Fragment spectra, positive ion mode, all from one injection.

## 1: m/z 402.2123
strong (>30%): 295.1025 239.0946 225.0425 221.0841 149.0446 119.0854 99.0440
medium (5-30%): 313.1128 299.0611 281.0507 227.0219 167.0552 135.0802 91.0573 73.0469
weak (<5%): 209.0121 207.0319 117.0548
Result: Likely siloxane background ion. Retention 12.2 min.

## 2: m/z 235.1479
strong (>30%): 179.1061 91.0539 [C7H7+] 57.0697 [C4H9+]
medium (5-30%): 105.0695 [C8H9+]
weak (<5%): 220.1230 123.1165 123.0438 121.1002 109.1008 [C8H13+] 107.0854 [C8H11+] 95.0852 [C7H11+] 95.0484
Result: Best ion formula, uncertain: C18H19+. Retention 12.2 min.

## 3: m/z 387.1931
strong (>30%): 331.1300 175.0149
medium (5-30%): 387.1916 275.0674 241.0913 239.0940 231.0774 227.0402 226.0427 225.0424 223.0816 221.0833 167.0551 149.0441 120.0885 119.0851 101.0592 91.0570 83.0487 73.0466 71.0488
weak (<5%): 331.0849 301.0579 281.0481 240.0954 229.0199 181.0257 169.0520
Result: Precursor loses C4H8 to 331.1300. Small ions: 149.0441 C5H9O5+, 119.0851 C9H11+, 101.0592 C5H9O2+, 83.0487 C5H7O+, 71.0488 C4H7O+. Retention 12.3 min.

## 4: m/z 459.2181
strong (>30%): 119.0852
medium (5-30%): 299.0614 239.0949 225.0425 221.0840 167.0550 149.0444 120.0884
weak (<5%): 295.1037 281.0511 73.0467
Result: Likely siloxane background ion. Retention 12.3 min.

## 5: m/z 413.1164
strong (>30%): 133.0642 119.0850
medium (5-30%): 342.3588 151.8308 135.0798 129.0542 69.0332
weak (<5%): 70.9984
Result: Small ions: 135.0798 C9H11O+, 129.0542 C6H9O3+, 119.0850 C9H11+, 69.0332 C4H5O+. Retention 12.3 min.

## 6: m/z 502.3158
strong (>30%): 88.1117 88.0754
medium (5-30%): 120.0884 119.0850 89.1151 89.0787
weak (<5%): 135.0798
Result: Small ions: 119.0850 C9H11+, 88.1117 C5H14N+, 88.0754 C4H10NO+. Retention 12.3 min.

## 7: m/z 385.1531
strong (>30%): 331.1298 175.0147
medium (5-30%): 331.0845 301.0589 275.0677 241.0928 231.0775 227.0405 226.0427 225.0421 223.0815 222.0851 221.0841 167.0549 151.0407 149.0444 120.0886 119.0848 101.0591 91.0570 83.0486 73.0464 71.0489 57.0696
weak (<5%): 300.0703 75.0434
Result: Small ions: 149.0444 C5H9O5+, 119.0848 C9H11+, 101.0591 C5H9O2+, 83.0486 C5H7O+, 71.0489 C4H7O+, 57.0696 C4H9+. Retention 12.3 min.

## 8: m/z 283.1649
strong (>30%): 142.0860 [C7H12NO2+] 88.0755 [C4H10NO+]
medium (5-30%): 119.0853 [C9H11+] 55.0178 [C3H3O+]
Result: Best ion formula, uncertain: C14H23N2O4+. Retention 12.3 min.

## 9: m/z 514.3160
strong (>30%): 119.0850 [C9H11+] 100.1116 [C6H14N+]
medium (5-30%): 120.0883 101.1149 83.0851 [C6H11+]
weak (<5%): 135.0801
Result: Best ion formula, uncertain: C30H44NO6+. Retention 12.3 min.

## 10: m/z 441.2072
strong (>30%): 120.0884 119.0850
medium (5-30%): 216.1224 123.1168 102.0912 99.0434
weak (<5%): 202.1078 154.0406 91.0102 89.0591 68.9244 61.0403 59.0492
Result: Formula candidates: C17H33N2O11+ 0.10. Small ions: 123.1168 C9H15+, 119.0850 C9H11+, 102.0912 C5H12NO+, 99.0434 C5H7O2+. Retention 12.3 min.

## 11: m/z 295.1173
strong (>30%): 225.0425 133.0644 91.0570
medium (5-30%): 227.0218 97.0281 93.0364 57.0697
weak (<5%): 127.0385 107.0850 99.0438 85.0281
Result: Best ion formula, uncertain: C15H19O6+. Much of the strong signal is not assigned to this ion. Retention 12.3 min.

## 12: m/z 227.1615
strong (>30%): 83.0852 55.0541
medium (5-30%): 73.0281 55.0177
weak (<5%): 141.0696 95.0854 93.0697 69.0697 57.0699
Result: Formula candidates: C11H24NaO3+ 0.16. Retention 12.3 min.

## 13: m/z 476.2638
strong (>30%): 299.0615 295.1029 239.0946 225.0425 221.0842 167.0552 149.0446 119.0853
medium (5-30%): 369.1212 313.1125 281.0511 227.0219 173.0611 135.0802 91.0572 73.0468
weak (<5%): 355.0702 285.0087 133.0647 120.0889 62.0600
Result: Small ions: 135.0802 C9H11O+, 119.0853 C9H11+. Retention 12.3 min.

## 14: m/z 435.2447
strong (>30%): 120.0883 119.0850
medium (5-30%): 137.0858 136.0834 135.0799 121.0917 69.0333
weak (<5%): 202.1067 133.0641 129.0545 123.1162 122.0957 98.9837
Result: Small ions: 135.0799 C9H11O+, 119.0850 C9H11+, 69.0333 C4H5O+. Retention 12.3 min.

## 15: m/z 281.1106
strong (>30%): 135.0801 [C9H11O+] 107.0852 [C8H11+] 69.0334 [C4H5O+]
medium (5-30%): 129.0543 [C6H9O3+] 119.0852 [C9H11+] 111.0438 [C6H7O2+] 91.0387 [C3H7O3+] 85.0282 [C4H5O2+] 83.0489 [C5H7O+] 81.0333 [C5H5O+] 61.0283 [C2H5O2+] 57.0334 [C3H5O+]
weak (<5%): 133.0645 99.0437 [C5H7O2+] 91.0541 87.0438 73.0282 55.0542 [C4H7+]
Result: Ion C13H17N2O5+, likely [M+H]+ of C13H16N2O5; structure open. Retention 12.3 min.

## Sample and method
Source: Homo sapiens
Instrument: Orbitrap Eclipse
Material: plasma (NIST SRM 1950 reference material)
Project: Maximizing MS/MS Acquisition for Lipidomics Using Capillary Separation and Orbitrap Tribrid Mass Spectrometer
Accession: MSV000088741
